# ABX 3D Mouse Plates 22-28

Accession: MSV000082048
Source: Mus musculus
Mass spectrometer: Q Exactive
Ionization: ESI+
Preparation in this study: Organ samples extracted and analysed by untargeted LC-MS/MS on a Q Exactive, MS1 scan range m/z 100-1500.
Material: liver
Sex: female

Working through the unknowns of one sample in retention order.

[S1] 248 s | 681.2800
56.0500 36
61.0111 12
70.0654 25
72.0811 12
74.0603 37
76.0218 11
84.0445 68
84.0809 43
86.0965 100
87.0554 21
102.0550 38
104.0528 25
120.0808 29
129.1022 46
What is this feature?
Small ions: 129.1022 C6H13N2O+, 102.0550 C4H8NO2+, 86.0965 C5H12N+, 84.0809 C5H10N+, 84.0445 C4H6NO+. Commonly read as 86.0965 (leucine or isoleucine immonium), 84.0809 (lysine or pipecolate immonium), 84.0445 (glutamate or glutamine fragment), though other structures fit.

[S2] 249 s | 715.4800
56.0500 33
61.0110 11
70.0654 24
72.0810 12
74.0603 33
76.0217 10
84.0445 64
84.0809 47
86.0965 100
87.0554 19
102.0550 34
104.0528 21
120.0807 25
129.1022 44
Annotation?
Small ions: 129.1022 C6H13N2O+, 102.0550 C4H8NO2+, 86.0965 C5H12N+, 84.0809 C5H10N+, 84.0445 C4H6NO+. Commonly read as 86.0965 (leucine or isoleucine immonium), 84.0809 (lysine or pipecolate immonium), 84.0445 (glutamate or glutamine fragment), though other structures fit.

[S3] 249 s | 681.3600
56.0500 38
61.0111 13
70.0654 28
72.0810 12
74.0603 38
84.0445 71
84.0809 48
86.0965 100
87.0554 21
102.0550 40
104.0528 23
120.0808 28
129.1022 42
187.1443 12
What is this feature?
Small ions: 129.1022 C6H13N2O+, 102.0550 C4H8NO2+, 86.0965 C5H12N+, 84.0809 C5H10N+, 84.0445 C4H6NO+. Commonly read as 86.0965 (leucine or isoleucine immonium), 84.0809 (lysine or pipecolate immonium), 84.0445 (glutamate or glutamine fragment), though other structures fit.

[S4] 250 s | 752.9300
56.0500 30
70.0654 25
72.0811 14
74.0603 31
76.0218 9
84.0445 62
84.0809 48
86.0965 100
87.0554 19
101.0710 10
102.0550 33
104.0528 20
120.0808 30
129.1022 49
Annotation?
Small ions: 129.1022 C6H13N2O+, 102.0550 C4H8NO2+, 86.0965 C5H12N+, 84.0809 C5H10N+, 84.0445 C4H6NO+. Commonly read as 86.0965 (leucine or isoleucine immonium), 84.0809 (lysine or pipecolate immonium), 84.0445 (glutamate or glutamine fragment), though other structures fit.

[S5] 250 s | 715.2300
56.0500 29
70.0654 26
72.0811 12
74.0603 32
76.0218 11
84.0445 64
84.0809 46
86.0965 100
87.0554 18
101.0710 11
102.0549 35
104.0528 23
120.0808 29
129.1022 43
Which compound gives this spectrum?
Small ions: 129.1022 C6H13N2O+, 102.0549 C4H8NO2+, 86.0965 C5H12N+, 84.0809 C5H10N+, 84.0445 C4H6NO+. Commonly read as 86.0965 (leucine or isoleucine immonium), 84.0809 (lysine or pipecolate immonium), 84.0445 (glutamate or glutamine fragment), though other structures fit.

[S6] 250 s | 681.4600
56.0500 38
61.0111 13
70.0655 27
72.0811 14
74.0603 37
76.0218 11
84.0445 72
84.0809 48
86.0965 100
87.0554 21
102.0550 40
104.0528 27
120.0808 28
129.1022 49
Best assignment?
Small ions: 129.1022 C6H13N2O+, 102.0550 C4H8NO2+, 86.0965 C5H12N+, 84.0809 C5H10N+, 84.0445 C4H6NO+. Commonly read as 86.0965 (leucine or isoleucine immonium), 84.0809 (lysine or pipecolate immonium), 84.0445 (glutamate or glutamine fragment), though other structures fit.

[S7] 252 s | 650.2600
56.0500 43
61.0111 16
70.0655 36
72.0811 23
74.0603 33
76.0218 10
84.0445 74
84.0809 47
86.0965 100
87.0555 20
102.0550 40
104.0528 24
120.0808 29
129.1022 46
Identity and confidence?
Small ions: 129.1022 C6H13N2O+, 86.0965 C5H12N+, 84.0809 C5H10N+, 84.0445 C4H6NO+, 56.0500 C3H6N+. Commonly read as 86.0965 (leucine or isoleucine immonium), 84.0809 (lysine or pipecolate immonium), 84.0445 (glutamate or glutamine fragment), though other structures fit.

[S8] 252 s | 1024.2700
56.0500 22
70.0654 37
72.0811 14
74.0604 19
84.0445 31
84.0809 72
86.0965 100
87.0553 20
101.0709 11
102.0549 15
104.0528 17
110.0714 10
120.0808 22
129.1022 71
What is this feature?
Small ions: 129.1022 C6H13N2O+, 86.0965 C5H12N+, 84.0809 C5H10N+, 84.0445 C4H6NO+, 70.0654 C4H8N+. Commonly read as 86.0965 (leucine or isoleucine immonium), 84.0809 (lysine or pipecolate immonium), 84.0445 (glutamate or glutamine fragment), though other structures fit.

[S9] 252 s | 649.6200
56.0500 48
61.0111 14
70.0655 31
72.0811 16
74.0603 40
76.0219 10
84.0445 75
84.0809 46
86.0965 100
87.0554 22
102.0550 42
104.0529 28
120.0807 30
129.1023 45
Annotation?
Small ions: 129.1023 C6H13N2O+, 86.0965 C5H12N+, 84.0809 C5H10N+, 84.0445 C4H6NO+, 56.0500 C3H6N+. Commonly read as 86.0965 (leucine or isoleucine immonium), 84.0809 (lysine or pipecolate immonium), 84.0445 (glutamate or glutamine fragment), though other structures fit.

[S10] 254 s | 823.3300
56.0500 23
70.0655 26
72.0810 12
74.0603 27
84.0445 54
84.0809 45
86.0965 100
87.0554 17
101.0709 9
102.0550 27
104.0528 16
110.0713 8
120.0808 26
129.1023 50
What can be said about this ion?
Small ions: 129.1023 C6H13N2O+, 102.0550 C4H8NO2+, 86.0965 C5H12N+, 84.0809 C5H10N+, 84.0445 C4H6NO+. Commonly read as 86.0965 (leucine or isoleucine immonium), 84.0809 (lysine or pipecolate immonium), 84.0445 (glutamate or glutamine fragment), though other structures fit.

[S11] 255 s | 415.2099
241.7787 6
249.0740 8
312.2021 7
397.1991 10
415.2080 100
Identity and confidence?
Precursor loses H2O to 397.1991. Ion formula probably C22H32NaO6+. A better scan would help confirm this. Confidence 0.85.

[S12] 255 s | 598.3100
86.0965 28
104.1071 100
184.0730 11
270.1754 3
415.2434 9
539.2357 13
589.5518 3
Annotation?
Precursor loses C3H9N to 539.2357. Fragment formulas: 104.1071 C5H14NO+, 86.0965 C5H12N+. Ion formula probably C28H50NNaO9P+. Likely class: Glycerophospholipids. Confidence 0.59.

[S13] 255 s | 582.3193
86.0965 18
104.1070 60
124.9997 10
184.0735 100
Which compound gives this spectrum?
Fragments: 184.0735 C5H15NO4P+, 104.1070 C5H14NO+. Ion formula probably C30H49NO8P+. Likely class: Glycerophospholipids. Confidence 0.76.

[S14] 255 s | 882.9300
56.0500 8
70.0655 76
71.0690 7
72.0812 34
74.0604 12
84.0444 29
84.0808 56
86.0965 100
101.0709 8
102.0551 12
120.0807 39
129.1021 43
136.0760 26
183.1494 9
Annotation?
Small ions: 129.1021 C6H13N2O+, 120.0807 C8H10N+, 86.0965 C5H12N+, 84.0808 C5H10N+, 70.0655 C4H8N+. Commonly read as 120.0807 (phenylalanine immonium), 86.0965 (leucine or isoleucine immonium), 84.0808 (lysine or pipecolate immonium), though other structures fit.

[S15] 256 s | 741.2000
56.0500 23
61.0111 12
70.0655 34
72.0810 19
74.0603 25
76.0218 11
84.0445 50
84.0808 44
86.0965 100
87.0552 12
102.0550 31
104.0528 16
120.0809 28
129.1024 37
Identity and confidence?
Small ions: 129.1024 C6H13N2O+, 86.0965 C5H12N+, 84.0808 C5H10N+, 84.0445 C4H6NO+, 70.0655 C4H8N+. Commonly read as 86.0965 (leucine or isoleucine immonium), 84.0808 (lysine or pipecolate immonium), 84.0445 (glutamate or glutamine fragment), though other structures fit.

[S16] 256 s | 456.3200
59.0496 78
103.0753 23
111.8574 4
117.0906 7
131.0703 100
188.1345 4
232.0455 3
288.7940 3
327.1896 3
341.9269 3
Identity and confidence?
Small ions: 131.0703 C6H11O3+, 103.0753 C5H11O2+, 59.0496 C3H7O+.

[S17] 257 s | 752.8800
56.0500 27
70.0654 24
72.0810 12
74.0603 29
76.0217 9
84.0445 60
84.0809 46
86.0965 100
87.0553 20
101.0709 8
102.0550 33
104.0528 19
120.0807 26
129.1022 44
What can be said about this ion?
Small ions: 129.1022 C6H13N2O+, 102.0550 C4H8NO2+, 86.0965 C5H12N+, 84.0809 C5H10N+, 84.0445 C4H6NO+. Commonly read as 86.0965 (leucine or isoleucine immonium), 84.0809 (lysine or pipecolate immonium), 84.0445 (glutamate or glutamine fragment), though other structures fit.

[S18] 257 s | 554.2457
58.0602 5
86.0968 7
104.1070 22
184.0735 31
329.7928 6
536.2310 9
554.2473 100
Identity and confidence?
Small ions: 104.1070 C5H14NO+, 86.0968 C5H12N+. Commonly read as 104.1070 (choline), though other structures fit.

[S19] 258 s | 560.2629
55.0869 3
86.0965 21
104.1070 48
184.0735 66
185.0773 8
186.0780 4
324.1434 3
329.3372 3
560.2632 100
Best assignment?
Small ions: 104.1070 C5H14NO+, 86.0965 C5H12N+. Commonly read as 104.1070 (choline), though other structures fit.

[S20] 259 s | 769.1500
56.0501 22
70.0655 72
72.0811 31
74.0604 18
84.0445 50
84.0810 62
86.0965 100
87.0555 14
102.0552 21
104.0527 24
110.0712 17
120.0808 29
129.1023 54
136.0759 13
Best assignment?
Small ions: 129.1023 C6H13N2O+, 86.0965 C5H12N+, 84.0810 C5H10N+, 84.0445 C4H6NO+, 70.0655 C4H8N+. Commonly read as 86.0965 (leucine or isoleucine immonium), 84.0810 (lysine or pipecolate immonium), 84.0445 (glutamate or glutamine fragment), though other structures fit.

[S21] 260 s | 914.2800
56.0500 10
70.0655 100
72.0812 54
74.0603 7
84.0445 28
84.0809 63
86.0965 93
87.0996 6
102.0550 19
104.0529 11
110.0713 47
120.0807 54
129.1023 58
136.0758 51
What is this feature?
Small ions: 129.1023 C6H13N2O+, 86.0965 C5H12N+, 84.0809 C5H10N+, 72.0812 C4H10N+, 70.0655 C4H8N+. Commonly read as 86.0965 (leucine or isoleucine immonium), 84.0809 (lysine or pipecolate immonium), 70.0655 (proline immonium), though other structures fit.

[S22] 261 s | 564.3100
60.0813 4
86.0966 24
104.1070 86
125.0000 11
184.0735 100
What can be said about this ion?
Small ions: 104.1070 C5H14NO+, 86.0966 C5H12N+. Commonly read as 104.1070 (choline), though other structures fit. Tentative formulas, best first: C30H47NO7P+ (score 0.08, explains 82%).

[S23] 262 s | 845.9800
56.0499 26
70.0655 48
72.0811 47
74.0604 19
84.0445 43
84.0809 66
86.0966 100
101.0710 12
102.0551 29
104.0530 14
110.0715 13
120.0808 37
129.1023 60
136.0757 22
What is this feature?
Small ions: 129.1023 C6H13N2O+, 86.0966 C5H12N+, 84.0809 C5H10N+, 72.0811 C4H10N+, 70.0655 C4H8N+. Commonly read as 86.0966 (leucine or isoleucine immonium), 84.0809 (lysine or pipecolate immonium), 70.0655 (proline immonium), though other structures fit.

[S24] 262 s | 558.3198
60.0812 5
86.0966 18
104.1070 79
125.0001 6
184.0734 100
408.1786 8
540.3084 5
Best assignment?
A weak lead: LPC 20:5;O, C28H48NO8P, [M+H]+. Confidence 0.67.

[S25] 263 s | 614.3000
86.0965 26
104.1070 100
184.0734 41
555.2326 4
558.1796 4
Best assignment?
Small ions: 104.1070 C5H14NO+, 86.0965 C5H12N+. Commonly read as 104.1070 (choline), though other structures fit. Tentative formulas, best first: C30H50NO8P2+ (score 0.22, explains 64%).

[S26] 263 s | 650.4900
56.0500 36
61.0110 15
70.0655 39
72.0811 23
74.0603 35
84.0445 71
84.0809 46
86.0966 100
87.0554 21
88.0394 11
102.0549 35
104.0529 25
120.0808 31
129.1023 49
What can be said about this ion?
Small ions: 129.1023 C6H13N2O+, 86.0966 C5H12N+, 84.0809 C5H10N+, 84.0445 C4H6NO+, 70.0655 C4H8N+. Commonly read as 86.0966 (leucine or isoleucine immonium), 84.0809 (lysine or pipecolate immonium), 84.0445 (glutamate or glutamine fragment), though other structures fit.

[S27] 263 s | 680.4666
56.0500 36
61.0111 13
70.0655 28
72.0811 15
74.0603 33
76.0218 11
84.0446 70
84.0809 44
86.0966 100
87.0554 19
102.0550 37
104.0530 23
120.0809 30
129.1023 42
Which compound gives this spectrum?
Small ions: 129.1023 C6H13N2O+, 102.0550 C4H8NO2+, 86.0966 C5H12N+, 84.0809 C5H10N+, 84.0446 C4H6NO+. Commonly read as 86.0966 (leucine or isoleucine immonium), 84.0809 (lysine or pipecolate immonium), 84.0446 (glutamate or glutamine fragment), though other structures fit.

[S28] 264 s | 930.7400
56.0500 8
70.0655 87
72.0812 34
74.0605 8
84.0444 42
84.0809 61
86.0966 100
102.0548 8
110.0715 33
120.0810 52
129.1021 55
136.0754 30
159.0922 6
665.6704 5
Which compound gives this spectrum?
Small ions: 129.1021 C6H13N2O+, 120.0810 C8H10N+, 86.0966 C5H12N+, 84.0809 C5H10N+, 70.0655 C4H8N+. Commonly read as 120.0810 (phenylalanine immonium), 86.0966 (leucine or isoleucine immonium), 84.0809 (lysine or pipecolate immonium), though other structures fit.

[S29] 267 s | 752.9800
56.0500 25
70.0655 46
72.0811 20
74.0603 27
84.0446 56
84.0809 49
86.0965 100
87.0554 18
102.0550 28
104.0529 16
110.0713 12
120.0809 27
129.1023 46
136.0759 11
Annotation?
Small ions: 129.1023 C6H13N2O+, 86.0965 C5H12N+, 84.0809 C5H10N+, 84.0446 C4H6NO+, 70.0655 C4H8N+. Commonly read as 86.0965 (leucine or isoleucine immonium), 84.0809 (lysine or pipecolate immonium), 84.0446 (glutamate or glutamine fragment), though other structures fit.
